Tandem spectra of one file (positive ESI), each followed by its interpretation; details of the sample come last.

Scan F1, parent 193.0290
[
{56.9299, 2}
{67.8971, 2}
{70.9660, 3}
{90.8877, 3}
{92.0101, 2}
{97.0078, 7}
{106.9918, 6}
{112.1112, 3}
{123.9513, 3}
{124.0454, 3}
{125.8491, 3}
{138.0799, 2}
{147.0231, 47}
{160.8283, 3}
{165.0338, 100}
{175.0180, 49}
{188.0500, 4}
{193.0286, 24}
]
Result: Mass differences fit H2O to 175.0180, CO to 165.0338, CH2O2 to 147.0231. RT = 0.0 min

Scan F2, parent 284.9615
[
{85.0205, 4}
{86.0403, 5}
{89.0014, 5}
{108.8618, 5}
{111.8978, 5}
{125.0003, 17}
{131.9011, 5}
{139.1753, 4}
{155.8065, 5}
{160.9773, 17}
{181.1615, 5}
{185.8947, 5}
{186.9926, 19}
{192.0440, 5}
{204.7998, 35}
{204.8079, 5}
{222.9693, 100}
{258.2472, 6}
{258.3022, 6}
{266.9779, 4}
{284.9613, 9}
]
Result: Ion formula C6H13Cl3O4P+; adduct and structure open. This scan alone may not settle the call. RT = 0.6 min

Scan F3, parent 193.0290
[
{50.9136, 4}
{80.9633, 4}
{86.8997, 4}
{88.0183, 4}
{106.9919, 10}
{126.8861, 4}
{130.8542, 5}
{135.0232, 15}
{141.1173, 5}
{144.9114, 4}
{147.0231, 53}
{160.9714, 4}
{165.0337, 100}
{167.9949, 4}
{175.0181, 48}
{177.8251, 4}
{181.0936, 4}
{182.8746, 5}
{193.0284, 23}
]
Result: Mass differences fit H2O to 175.0181, CO to 165.0337, CH2O2 to 147.0231. RT = 1.2 min

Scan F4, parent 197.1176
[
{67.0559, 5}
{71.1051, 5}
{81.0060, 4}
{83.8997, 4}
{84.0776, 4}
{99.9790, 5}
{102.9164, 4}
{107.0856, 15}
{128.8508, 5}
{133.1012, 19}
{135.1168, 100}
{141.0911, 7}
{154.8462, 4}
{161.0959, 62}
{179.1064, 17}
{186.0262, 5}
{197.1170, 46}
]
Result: Mass differences fit H2O to 179.1064, 2 H2O to 161.0959, CH2O2 + H2O to 133.1012. [M+H]+ of C11H16O3, probably Loliolide, CC1(C)CC(O)CC2(C)OC(=O)C=C12. RT = 1.5 min.
Structure candidates for C11H16O3 [M+H]+, most likely first: Loliolide, CC1(C)CC(O)CC2(C)OC(=O)C=C12 (0.78); 8-hydroxy-5,5-dimethyl-4-oxatricyclo[5.2.1.02,6]decan-3-one, CC1(C)OC(=O)C2C3CC(O)C(C3)C21 (0.03); other (0.19)

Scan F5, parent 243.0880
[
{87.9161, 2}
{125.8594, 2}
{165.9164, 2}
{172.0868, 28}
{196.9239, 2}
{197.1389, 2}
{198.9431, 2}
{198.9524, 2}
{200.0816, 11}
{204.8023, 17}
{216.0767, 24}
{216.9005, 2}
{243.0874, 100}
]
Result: Mass differences fit HCN to 216.0767, HNCO to 200.0816. [M+H]+ of C12H10N4O2, probably lumichrome, Cc1cc2nc3[nH]c(=O)[nH]c(=O)c3nc2cc1C. This scan alone may not settle the call. RT = 1.9 min.
Structure candidates for C12H10N4O2 [M+H]+, most likely first: lumichrome, Cc1cc2nc3[nH]c(=O)[nH]c(=O)c3nc2cc1C (0.78); other (0.22)

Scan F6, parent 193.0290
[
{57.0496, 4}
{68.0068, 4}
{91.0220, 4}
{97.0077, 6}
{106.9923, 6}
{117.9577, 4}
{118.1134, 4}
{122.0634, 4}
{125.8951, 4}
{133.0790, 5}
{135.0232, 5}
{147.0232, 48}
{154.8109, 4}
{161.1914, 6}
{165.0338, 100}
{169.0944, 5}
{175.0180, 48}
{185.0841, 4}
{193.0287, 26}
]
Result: Mass differences fit H2O to 175.0180, CO to 165.0338, CH2O2 to 147.0232. RT = 3.3 min

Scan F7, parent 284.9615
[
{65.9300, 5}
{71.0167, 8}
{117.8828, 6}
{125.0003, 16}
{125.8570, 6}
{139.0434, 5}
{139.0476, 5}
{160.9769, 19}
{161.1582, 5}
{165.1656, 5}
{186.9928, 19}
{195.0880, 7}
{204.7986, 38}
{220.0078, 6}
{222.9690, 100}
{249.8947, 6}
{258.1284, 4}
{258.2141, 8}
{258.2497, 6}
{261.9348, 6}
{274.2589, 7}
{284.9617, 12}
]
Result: Ion formula C6H13Cl3O4P+; adduct and structure open. This scan alone may not settle the call. RT = 3.4 min

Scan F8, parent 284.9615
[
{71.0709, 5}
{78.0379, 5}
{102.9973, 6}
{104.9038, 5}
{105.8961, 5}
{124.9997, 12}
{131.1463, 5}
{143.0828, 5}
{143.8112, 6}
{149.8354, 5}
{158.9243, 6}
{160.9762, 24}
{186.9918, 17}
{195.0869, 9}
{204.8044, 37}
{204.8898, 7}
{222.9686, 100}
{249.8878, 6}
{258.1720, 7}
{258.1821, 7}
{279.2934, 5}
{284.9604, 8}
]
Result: Tentatively Tris(2-chloroethyl) phosphate, O=P(OCCCl)(OCCCl)OCCCl or a related isomer (C6H12Cl3O4P, [M+H]+). RT = 3.8 min.
Structure candidates for C6H12Cl3O4P [M+H]+, most likely first: Tris(2-chloroethyl) phosphate, O=P(OCCCl)(OCCCl)OCCCl (0.33); other (0.67)

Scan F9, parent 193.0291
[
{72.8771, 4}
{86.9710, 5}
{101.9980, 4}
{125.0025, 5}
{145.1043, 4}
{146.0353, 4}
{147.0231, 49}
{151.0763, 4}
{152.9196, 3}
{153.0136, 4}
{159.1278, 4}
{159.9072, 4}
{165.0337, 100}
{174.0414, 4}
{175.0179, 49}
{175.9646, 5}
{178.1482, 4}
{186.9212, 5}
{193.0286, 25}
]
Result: Mass differences fit H2O to 175.0179, CO to 165.0337, CH2O2 to 147.0231. RT = 3.8 min

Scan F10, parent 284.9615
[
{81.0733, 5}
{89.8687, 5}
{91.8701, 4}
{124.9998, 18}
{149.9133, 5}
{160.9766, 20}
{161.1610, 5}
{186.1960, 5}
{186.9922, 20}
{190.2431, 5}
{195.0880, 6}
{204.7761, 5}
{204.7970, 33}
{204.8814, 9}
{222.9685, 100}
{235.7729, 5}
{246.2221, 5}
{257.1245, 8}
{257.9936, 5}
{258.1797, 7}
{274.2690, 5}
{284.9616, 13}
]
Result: Tentatively Tris(2-chloroethyl) phosphate, O=P(OCCCl)(OCCCl)OCCCl or a related isomer (C6H12Cl3O4P, [M+H]+). Class: Organic phosphoric acids and derivatives. RT = 5.0 min.
Structure candidates for C6H12Cl3O4P [M+H]+, most likely first: Tris(2-chloroethyl) phosphate, O=P(OCCCl)(OCCCl)OCCCl (0.34); other (0.66)

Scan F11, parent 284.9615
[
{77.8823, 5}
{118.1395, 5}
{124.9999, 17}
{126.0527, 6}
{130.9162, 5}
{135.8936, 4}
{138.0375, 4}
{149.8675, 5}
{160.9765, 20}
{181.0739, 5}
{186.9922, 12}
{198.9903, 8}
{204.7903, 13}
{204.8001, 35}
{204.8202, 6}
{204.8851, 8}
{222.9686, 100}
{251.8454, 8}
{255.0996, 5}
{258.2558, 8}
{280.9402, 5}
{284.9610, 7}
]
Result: Tentatively Tris(2-chloroethyl) phosphate, O=P(OCCCl)(OCCCl)OCCCl (C6H12Cl3O4P, [M+H]+). This scan alone may not settle the call. RT = 5.4 min.
Structure candidates for C6H12Cl3O4P [M+H]+, most likely first: Tris(2-chloroethyl) phosphate, O=P(OCCCl)(OCCCl)OCCCl (0.57); other (0.43)

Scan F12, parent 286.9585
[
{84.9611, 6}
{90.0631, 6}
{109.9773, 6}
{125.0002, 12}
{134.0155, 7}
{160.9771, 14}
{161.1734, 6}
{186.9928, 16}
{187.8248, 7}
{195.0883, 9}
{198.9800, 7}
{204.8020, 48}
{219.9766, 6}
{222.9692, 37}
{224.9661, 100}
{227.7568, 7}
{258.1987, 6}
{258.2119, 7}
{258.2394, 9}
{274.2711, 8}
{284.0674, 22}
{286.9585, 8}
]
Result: Likely inorganic or metal-containing ion. RT = 5.4 min

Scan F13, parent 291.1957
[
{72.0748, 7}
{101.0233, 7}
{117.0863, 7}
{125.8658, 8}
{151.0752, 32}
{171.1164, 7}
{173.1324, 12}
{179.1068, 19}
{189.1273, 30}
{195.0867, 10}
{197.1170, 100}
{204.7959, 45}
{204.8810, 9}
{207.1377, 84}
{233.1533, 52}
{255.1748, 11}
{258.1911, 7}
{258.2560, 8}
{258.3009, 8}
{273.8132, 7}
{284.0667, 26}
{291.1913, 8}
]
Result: Mass differences fit 2 H2O to 255.1748. Main product ions: 233.1533 C15H21O2+, 207.1377 C13H19O2+, 197.1170 C11H17O3+, 189.1273 C13H17O+, 179.1068 C11H15O2+, 151.0752 C9H11O2+. Likely formula C18H26O3 ([M+H]+, ion C18H27O3+). RT = 6.0 min

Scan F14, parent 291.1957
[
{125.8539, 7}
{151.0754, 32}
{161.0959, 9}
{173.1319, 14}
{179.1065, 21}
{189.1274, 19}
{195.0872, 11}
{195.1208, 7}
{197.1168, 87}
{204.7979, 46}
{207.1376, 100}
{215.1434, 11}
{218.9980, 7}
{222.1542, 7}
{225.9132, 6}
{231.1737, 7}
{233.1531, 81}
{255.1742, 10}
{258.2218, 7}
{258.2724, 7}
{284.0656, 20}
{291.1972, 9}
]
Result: Mass differences fit 2 H2O to 255.1742. Fragment formulas: 207.1376 C13H19O2+, 197.1168 C11H17O3+. Likely formula C18H26O3 ([M+H]+, ion C18H27O3+). RT = 6.5 min

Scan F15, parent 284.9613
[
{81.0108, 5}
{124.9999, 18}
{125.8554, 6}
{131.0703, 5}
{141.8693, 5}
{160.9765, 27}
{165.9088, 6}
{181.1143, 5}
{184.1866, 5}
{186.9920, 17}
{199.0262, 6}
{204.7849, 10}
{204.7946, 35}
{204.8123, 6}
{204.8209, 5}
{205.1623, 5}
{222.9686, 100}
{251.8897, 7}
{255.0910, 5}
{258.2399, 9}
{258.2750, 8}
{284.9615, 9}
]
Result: Tentatively Tris(2-chloroethyl) phosphate, O=P(OCCCl)(OCCCl)OCCCl (C6H12Cl3O4P, [M+H]+). RT = 6.6 min.
Structure candidates for C6H12Cl3O4P [M+H]+, most likely first: Tris(2-chloroethyl) phosphate, O=P(OCCCl)(OCCCl)OCCCl (0.61); other (0.39)

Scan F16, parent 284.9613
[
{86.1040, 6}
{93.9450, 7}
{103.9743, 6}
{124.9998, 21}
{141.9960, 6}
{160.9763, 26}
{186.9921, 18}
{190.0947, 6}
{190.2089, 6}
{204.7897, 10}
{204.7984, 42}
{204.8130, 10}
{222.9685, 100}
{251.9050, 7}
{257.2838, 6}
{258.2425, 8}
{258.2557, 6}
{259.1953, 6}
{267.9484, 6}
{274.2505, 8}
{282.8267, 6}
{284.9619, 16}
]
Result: [M+H]+ of C6H12Cl3O4P, probably Tris(2-chloroethyl) phosphate, O=P(OCCCl)(OCCCl)OCCCl. Class: Organic phosphoric acids and derivatives. RT = 7.3 min.
Structure candidates for C6H12Cl3O4P [M+H]+, most likely first: Tris(2-chloroethyl) phosphate, O=P(OCCCl)(OCCCl)OCCCl (0.84); other (0.16)

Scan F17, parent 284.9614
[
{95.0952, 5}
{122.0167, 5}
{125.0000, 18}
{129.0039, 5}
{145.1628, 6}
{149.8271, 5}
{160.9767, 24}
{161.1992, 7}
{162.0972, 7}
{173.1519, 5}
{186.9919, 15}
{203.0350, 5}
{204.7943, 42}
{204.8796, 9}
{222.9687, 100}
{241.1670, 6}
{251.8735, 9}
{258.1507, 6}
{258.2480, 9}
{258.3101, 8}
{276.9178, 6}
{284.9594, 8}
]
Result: [M+H]+ of C6H12Cl3O4P, probably Tris(2-chloroethyl) phosphate, O=P(OCCCl)(OCCCl)OCCCl. This scan alone may not settle the call. RT = 7.8 min.
Structure candidates for C6H12Cl3O4P [M+H]+, most likely first: Tris(2-chloroethyl) phosphate, O=P(OCCCl)(OCCCl)OCCCl (0.80); other (0.20)

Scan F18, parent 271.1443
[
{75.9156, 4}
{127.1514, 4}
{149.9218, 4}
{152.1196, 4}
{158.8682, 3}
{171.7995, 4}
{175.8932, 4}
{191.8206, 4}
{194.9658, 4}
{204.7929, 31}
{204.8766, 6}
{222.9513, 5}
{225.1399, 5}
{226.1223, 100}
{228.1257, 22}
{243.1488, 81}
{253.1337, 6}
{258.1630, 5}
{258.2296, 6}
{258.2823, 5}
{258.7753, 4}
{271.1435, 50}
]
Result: Mass differences fit CO to 243.1488, CH3NO to 226.1223. Ion formula C16H19N2O2+; adduct and structure open. This scan alone may not settle the call. RT = 8.1 min

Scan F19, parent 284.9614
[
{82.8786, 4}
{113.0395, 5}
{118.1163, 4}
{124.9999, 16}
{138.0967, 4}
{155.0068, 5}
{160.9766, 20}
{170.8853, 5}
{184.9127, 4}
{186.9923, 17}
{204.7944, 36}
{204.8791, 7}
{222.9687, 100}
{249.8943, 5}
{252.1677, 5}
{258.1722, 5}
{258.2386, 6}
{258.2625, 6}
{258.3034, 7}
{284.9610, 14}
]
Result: [M+H]+ of C6H12Cl3O4P, probably Tris(2-chloroethyl) phosphate, O=P(OCCCl)(OCCCl)OCCCl. This scan alone may not settle the call. RT = 8.3 min.
Structure candidates for C6H12Cl3O4P [M+H]+, most likely first: Tris(2-chloroethyl) phosphate, O=P(OCCCl)(OCCCl)OCCCl (0.80); other (0.20)

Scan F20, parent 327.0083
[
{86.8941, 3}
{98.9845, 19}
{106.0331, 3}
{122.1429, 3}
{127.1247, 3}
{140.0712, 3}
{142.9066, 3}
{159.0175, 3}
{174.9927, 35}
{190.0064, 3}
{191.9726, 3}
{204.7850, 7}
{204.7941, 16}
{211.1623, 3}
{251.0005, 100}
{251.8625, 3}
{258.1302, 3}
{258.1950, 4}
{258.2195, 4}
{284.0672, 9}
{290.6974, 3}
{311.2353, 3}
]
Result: Ion formula C9H19Cl3O4P+; adduct and structure open. This scan alone may not settle the call. RT = 8.5 min

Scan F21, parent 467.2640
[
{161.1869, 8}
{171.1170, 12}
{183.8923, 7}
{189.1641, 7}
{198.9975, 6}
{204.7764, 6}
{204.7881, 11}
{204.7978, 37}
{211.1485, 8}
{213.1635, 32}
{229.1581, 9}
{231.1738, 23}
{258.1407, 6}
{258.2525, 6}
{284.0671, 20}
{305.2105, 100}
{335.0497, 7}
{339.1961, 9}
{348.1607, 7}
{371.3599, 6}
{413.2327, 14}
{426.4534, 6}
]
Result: Mass differences fit 3 H2O to 413.2327, C6H10O5 to 305.2105. Fragment formulas: 305.2105 C19H29O3+, 231.1738 C16H23O+, 213.1635 C16H21+. Likely formula C25H38O8 ([M+H]+, ion C25H39O8+). RT = 8.6 min

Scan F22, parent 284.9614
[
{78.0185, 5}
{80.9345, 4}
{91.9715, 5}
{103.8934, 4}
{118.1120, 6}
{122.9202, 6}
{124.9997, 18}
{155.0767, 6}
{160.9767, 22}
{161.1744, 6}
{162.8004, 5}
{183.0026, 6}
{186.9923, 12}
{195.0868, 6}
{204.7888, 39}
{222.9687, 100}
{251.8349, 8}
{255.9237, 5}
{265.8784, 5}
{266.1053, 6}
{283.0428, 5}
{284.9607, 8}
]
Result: Tentatively Tris(2-chloroethyl) phosphate, O=P(OCCCl)(OCCCl)OCCCl (C6H12Cl3O4P, [M+H]+). This scan alone may not settle the call. RT = 9.7 min.
Structure candidates for C6H12Cl3O4P [M+H]+, most likely first: Tris(2-chloroethyl) phosphate, O=P(OCCCl)(OCCCl)OCCCl (0.57); other (0.43)

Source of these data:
Listed for the study as a whole: microalgae, Cladophora, Ascophyllum nodosum, Saccorhiza polyschides
Instrument: LTQ Orbitrap
Sample: material: microalgal culture extract; strain: CCAP 7-2B; extract: ethyl acetate
Dataset: Exploring the Chemical Space of Seaweeds and Microalgae Using Comparative Metabolomics
